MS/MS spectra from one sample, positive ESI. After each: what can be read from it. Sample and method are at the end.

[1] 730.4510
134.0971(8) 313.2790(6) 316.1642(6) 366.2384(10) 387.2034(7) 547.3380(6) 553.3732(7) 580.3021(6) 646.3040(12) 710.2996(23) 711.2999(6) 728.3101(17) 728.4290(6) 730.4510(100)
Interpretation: Fragments with one fitting formula: 134.0971 C9H12N+. No formula scored well. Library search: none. Elutes at 6.9 min.

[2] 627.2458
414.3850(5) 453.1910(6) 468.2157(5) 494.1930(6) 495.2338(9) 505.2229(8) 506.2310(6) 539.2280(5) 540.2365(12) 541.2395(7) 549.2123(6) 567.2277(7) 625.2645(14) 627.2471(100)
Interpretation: Best ion formula, uncertain: C34H35N4O8+. Elutes at 7.0 min.
Annotated peaks: 539.2280 = C31H31N4O5+; 549.2123 = C32H29N4O5+; 627.2471 = precursor

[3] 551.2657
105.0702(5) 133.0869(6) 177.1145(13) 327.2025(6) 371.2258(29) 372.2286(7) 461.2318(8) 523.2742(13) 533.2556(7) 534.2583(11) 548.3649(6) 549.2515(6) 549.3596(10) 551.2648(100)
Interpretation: Precursor loses H2O to 533.2556. Fragments with one fitting formula: 105.0702 C8H9+. No formula scored well. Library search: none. Elutes at 7.1 min.

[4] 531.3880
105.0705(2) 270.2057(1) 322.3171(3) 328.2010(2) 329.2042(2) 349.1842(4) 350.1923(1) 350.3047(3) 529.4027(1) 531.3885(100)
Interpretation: Best ion formula, uncertain: C27H56NaO8+. Another ion of the same compound would help confirm this. Elutes at 7.3 min.

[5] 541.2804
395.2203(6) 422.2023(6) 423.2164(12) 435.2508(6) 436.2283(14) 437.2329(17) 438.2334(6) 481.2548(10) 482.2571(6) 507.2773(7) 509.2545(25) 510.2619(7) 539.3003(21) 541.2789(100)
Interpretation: Precursor loses CH4O to 509.2545, C6H10O4 to 395.2203. No formula scored well. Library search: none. Elutes at 7.4 min.

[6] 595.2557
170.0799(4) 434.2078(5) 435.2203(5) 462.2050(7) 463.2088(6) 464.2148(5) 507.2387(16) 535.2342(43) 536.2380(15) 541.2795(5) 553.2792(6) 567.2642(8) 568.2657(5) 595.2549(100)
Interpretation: Best ion formula, uncertain: C34H35N4O6+. Elutes at 7.5 min.
Annotated peaks: 434.2078 = C25H28N3O4+; 435.2203 = C28H27N4O+; 463.2088 = C28H31O6+; 507.2387 = C31H31N4O3+; 535.2342 = C32H31N4O4+; 595.2549 = precursor

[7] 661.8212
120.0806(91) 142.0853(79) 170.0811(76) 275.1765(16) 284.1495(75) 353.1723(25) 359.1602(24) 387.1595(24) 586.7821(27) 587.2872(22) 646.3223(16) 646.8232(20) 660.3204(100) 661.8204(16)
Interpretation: Fragments with one fitting formula: 120.0806 C8H10N+. Commonly read as 120.0806 (phenylalanine immonium), though other structures fit. No formula scored well. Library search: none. Elutes at 7.5 min.

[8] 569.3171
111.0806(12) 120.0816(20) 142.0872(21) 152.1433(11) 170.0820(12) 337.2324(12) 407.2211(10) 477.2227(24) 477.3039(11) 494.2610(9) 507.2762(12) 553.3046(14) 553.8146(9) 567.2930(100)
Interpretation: Fragments with one fitting formula: 170.0820 C8H12NO3+, 152.1433 C10H18N+, 142.0872 C7H12NO2+, 120.0816 C8H10N+. Commonly read as 120.0816 (phenylalanine immonium), though other structures fit. No formula scored well. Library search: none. Elutes at 7.6 min.

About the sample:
Sample origin: Cyanobacteria
Instrument: maXis
Project: Cyanobacteria Plate 32 33 34
